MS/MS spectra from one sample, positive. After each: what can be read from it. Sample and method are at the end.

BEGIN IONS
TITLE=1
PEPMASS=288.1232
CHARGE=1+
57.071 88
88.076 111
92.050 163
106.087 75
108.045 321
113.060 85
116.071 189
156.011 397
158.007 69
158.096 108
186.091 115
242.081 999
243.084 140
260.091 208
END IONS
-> Ion C16H18NO4+, likely [M+H]+ of C16H17NO4; structure open. RT 165 s.

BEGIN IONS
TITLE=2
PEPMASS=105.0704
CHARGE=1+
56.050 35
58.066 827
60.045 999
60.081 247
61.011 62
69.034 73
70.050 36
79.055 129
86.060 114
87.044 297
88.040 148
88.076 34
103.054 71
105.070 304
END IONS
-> Ion formula C8H9+; adduct and structure open. A better scan would help confirm this. Much of the strong signal is not assigned to this ion. RT 165 s.

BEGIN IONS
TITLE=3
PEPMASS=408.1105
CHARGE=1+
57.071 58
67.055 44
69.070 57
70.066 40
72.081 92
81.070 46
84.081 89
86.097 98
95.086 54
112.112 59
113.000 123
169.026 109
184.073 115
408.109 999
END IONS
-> Small ions: 112.112 C7H14N+, 95.086 C7H11+, 86.097 C5H12N+, 84.081 C5H10N+, 81.070 C6H9+, 72.081 C4H10N+, 70.066 C4H8N+, 69.070 C5H9+, 67.055 C5H7+. Often a marker: 84.081 (lysine or pipecolate immonium), 70.066 (proline immonium); isomers are possible. RT 166 s.

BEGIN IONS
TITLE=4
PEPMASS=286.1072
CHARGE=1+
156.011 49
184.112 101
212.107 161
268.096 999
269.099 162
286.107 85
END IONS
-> Ion formula C16H16NO4+; adduct and structure open. RT 168 s.

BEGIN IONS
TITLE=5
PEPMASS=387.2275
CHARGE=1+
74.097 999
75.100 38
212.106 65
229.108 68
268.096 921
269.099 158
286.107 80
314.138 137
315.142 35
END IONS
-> Ion C22H31N2O4+, likely [M+H]+ of C22H30N2O4; structure open. RT 169 s.

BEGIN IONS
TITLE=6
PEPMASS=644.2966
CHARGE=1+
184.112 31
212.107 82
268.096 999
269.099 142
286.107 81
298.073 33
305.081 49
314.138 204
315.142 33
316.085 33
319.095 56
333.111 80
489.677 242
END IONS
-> Tentative composition C36H42N3O8+. Another ion of the same compound would help confirm this. RT 169 s.

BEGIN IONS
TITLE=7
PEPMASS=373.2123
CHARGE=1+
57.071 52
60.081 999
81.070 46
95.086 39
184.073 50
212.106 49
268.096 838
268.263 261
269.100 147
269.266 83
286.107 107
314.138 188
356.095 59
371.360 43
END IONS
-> Small ions: 60.081 C3H10N+, 57.071 C4H9+. RT 170 s.

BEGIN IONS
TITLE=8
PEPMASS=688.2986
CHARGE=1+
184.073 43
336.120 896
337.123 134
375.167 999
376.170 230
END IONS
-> Unassigned. RT 170 s.

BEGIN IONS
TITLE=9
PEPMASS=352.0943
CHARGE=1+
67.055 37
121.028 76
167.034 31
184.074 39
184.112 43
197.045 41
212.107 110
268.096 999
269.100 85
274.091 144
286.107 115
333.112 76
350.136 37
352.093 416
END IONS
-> Tentative composition C18H19KNO4+. RT 173 s.

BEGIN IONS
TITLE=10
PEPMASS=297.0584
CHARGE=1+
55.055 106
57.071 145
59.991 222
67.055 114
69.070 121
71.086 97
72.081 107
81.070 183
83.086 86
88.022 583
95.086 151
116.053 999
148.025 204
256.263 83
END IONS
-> Small ions: 95.086 C7H11+, 83.086 C6H11+, 81.070 C6H9+, 72.081 C4H10N+, 71.086 C5H11+, 69.070 C5H9+, 67.055 C5H7+. RT 178 s.

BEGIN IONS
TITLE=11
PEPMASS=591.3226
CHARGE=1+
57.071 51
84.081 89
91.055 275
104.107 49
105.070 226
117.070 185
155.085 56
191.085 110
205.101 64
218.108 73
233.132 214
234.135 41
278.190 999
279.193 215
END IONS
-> Tentative composition C38H43N2O4+. RT 179 s.

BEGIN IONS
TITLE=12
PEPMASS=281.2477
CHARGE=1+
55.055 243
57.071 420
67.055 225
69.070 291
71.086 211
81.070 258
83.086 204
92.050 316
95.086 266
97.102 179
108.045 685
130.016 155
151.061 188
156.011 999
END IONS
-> Ion formula C18H33O2+; adduct and structure open. RT 185 s.
Peak formulas, by exact mass: 55.055: C4H7+ | 57.071: C4H9+ | 67.055: C5H7+ | 69.070: C5H9+ | 71.086: C5H11+ | 81.070: C6H9+ | 83.086: C6H11+ | 95.086: C7H11+ | 97.102: C7H13+

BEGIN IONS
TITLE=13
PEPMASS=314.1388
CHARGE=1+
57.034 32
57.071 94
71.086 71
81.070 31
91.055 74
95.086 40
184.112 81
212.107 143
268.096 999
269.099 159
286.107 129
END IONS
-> [M+H]+ of C18H19NO4; best candidate, uncertain: Coumarin 314, CCOC(=O)c1cc2cc3c4c(c2oc1=O)CCCN4CCC3. RT 189 s.

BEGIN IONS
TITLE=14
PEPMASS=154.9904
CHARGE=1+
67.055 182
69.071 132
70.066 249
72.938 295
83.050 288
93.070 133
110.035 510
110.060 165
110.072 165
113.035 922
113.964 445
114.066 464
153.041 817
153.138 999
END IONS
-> Unknown. RT 205 s.

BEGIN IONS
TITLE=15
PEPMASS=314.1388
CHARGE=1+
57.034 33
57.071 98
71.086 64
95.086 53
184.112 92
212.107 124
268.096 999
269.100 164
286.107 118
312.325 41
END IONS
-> [M+H]+ of C18H19NO4; best candidate, uncertain: Coumarin 314, CCOC(=O)c1cc2cc3c4c(c2oc1=O)CCCN4CCC3. RT 236 s.

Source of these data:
Instrument: Q Exactive Plus
Study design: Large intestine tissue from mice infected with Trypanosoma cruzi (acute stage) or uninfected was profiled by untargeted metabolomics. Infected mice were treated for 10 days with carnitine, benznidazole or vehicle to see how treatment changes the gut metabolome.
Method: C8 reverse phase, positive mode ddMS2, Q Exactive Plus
Run type: standard
Project: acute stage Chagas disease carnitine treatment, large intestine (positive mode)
